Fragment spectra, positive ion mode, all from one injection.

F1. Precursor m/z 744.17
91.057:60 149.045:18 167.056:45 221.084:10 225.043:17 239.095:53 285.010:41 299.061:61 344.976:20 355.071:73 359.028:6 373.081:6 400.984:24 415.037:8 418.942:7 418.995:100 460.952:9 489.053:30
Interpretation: Likely siloxane background ion. Confidence 0.95. Observed at 12.4 min.

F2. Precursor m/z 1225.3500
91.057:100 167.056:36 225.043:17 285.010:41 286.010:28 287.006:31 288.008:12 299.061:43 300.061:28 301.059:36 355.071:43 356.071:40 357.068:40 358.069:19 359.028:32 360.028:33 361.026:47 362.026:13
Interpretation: Not annotated. Observed at 12.9 min.

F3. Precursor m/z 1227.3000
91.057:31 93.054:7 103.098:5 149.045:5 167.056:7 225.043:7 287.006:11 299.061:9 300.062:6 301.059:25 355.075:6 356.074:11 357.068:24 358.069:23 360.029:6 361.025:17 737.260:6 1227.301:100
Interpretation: Small ions: 103.098 C3H11N4+, 93.054 C3H9O3+. Observed at 13.0 min.

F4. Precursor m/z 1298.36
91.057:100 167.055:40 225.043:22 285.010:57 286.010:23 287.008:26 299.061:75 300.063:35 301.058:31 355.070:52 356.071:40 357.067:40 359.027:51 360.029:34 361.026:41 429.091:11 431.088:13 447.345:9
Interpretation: Likely siloxane background ion. Confidence 0.95. Observed at 13.1 min.

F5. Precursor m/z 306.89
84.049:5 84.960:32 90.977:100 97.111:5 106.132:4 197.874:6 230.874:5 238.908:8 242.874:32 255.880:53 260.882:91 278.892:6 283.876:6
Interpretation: Likely inorganic or metal-containing ion. Confidence 0.80. Observed at 13.1 min.

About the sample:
Source given for the study: environmental samples
Acquired on: Q Exactive
Preparation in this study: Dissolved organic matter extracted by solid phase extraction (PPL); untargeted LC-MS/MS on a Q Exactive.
Sample: setting: coral reef incubation experiment; material: coral reef dissolved organic matter (PPL extract); extract: solid phase extraction PPL
Dataset: Coral reef DOM - REACTOME Hawaii 2017
